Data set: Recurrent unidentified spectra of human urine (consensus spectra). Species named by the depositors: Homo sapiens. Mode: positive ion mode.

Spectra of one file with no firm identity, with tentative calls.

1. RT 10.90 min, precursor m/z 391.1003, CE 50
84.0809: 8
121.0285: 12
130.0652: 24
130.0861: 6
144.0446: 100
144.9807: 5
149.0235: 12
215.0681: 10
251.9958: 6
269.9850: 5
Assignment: Best ion formula, uncertain: C17H20NaO9+. This scan alone may not settle the call. Much of the strong signal is not assigned to this ion.

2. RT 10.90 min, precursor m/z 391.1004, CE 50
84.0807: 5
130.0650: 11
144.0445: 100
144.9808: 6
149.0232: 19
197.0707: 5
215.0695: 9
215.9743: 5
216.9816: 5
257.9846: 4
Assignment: Best ion formula, uncertain: C17H20NaO9+. This scan alone may not settle the call. Much of the strong signal is not assigned to this ion.

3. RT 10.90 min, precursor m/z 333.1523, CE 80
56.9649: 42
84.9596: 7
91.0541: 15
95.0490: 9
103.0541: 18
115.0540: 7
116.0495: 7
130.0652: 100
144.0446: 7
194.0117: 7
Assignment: Ion formula C13H26NaO8+; adduct and structure open. Another ion of the same compound would help confirm this. Much of the strong signal is not assigned to this ion.
